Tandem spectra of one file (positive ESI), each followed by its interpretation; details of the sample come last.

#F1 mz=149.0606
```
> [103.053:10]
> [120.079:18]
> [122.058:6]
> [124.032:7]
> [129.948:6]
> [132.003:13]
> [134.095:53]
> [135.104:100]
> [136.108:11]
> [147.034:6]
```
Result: Ion formula C9H9O2+; adduct and structure open. A better scan would help confirm this. Some main peaks are unassigned, so the spectrum may be mixed. Retention time: 0.7 min.

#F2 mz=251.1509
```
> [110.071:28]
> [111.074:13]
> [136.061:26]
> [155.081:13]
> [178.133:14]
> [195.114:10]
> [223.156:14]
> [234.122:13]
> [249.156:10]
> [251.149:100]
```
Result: Best ion formula, uncertain: C12H19N4O2+. A better scan would help confirm this. Retention time: 0.5 min.

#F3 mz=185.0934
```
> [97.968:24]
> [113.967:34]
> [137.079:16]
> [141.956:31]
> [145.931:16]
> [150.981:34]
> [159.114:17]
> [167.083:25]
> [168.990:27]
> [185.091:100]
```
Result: Best ion formula, uncertain: C8H13N2O3+. A better scan would help confirm this. Some main peaks are unassigned, so the spectrum may be mixed. Retention time: 0.4 min.

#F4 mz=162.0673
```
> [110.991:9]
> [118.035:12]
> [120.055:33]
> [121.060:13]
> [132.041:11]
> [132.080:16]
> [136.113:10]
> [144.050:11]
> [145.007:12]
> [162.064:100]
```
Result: Best ion formula, uncertain: C8H8N3O+. The call may need more than this one scan. Retention time: 0.9 min.

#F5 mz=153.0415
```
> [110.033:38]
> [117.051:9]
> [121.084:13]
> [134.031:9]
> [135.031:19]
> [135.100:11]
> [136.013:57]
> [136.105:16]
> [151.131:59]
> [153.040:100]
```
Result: Ion formula C5H5N4O2+; adduct and structure open. Retention time: 0.4 min.

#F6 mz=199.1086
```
> [98.063:12]
> [127.123:11] C7H15N2+ loss of C2O3
> [141.136:11]
> [153.102:88] C8H13N2O+ loss of CH2O2
> [154.104:30]
> [173.982:13]
> [181.095:100] C9H13N2O2+ loss of H2O
> [182.104:20]
> [183.115:11]
> [199.107:54] precursor
```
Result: Best ion formula, uncertain: C9H15N2O3+. Retention time: 0.6 min.

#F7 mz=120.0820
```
> [91.054:17] C7H7+ loss of CH3N
> [92.060:7]
> [94.071:6]
> [102.044:7]
> [103.055:73] C8H7+ loss of NH3
> [104.056:15]
> [112.027:9]
> [117.058:8]
> [118.068:8]
> [120.080:100] precursor
```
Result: Ion formula C8H10N+; adduct and structure open. A better scan would help confirm this. Retention time: 0.7 min.

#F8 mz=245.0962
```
> [117.053:3]
> [125.069:32] C6H9N2O+ loss of C4H8O2S
> [126.074:5]
> [127.049:13] C5H7N2O2+ loss of C5H10OS
> [127.087:3]
> [128.050:4]
> [160.035:4]
> [181.096:100] C9H13N2O2+ loss of CH4OS
> [227.085:4]
> [245.095:16] precursor
```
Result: Tentatively Cyclo(L-Pro-OMet), C[S+]([O-])CCC1NC(=O)C2CCCN2C1=O or a related isomer (C10H16N2O3S, [M+H]+). Likely class: Carboxylic acids and derivatives. Retention time: 0.7 min.
Chance of each structure for C10H16N2O3S [M+H]+: Cyclo(L-Pro-OMet), C[S+]([O-])CCC1NC(=O)C2CCCN2C1=O, p=0.57 | not listed, p=0.43

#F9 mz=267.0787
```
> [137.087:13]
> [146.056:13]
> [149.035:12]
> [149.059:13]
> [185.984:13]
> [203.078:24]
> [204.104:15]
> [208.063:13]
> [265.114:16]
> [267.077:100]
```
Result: Best ion formula, uncertain: C10H16N2NaO3S+. A better scan would help confirm this. Retention time: 0.8 min.

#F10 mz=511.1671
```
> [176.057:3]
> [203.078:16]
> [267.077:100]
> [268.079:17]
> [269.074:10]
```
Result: Best ion formula, uncertain: C20H32N4NaO6S2+. Retention time: 0.7 min.

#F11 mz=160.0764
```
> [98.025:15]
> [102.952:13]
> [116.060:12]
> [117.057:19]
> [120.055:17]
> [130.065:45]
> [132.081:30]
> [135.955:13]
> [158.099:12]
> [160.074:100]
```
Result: Ion C10H10NO+, likely [M+H]+ of C10H9NO; structure open. Retention time: 0.7 min.

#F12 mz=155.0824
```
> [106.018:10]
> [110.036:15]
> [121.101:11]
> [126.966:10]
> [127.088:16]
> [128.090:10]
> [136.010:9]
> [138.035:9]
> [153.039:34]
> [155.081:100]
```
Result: Best ion formula, uncertain: C7H11N2O2+. A better scan would help confirm this. Retention time: 0.5 min.

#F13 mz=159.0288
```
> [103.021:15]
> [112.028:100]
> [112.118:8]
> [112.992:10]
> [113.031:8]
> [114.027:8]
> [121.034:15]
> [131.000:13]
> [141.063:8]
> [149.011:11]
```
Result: Best ion formula, uncertain: C5H4N4NaO+. Another ion of the same compound would help confirm this. Some main peaks are unassigned, so the spectrum may be mixed. Retention time: 0.3 min.

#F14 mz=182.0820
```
> [119.048:24] C8H7O+ loss of CH5NO2
> [123.045:27] C7H7O2+ loss of C2H5NO
> [136.075:100] C8H10NO+ loss of CH2O2
> [137.078:21]
> [141.959:29]
> [147.043:39] C9H7O2+ loss of H2O + NH3
> [150.980:52]
> [159.973:24]
> [165.054:61] C9H9O3+ loss of NH3
> [169.029:29]
```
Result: Ion C9H12NO3+, likely [M+H]+ of C9H11NO3; structure open. Retention time: 0.4 min.
Chance of each structure for C9H11NO3 [M+H]+: Tyrosine, NC(Cc1ccc(O)cc1)C(=O)O, p=0.34 | o-Tyrosine, NC(Cc1ccccc1O)C(=O)O, p=0.04 | 3-Hydroxyphenylalanine, NC(Cc1cccc(O)c1)C(=O)O, p=0.03 | not listed, p=0.59

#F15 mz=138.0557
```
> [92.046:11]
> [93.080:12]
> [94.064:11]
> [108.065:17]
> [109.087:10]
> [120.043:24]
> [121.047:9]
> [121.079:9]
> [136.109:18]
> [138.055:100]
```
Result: Ion formula C7H8NO2+; adduct and structure open. Retention time: 0.9 min.

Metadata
Source: Streptococcus pneumoniae
MS platform: maXis
Preparation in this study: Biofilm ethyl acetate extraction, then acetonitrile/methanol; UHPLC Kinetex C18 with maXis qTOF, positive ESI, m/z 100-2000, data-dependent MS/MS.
Material: biofilm extract
Title: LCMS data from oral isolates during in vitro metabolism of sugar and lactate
Tags: oral bacteria
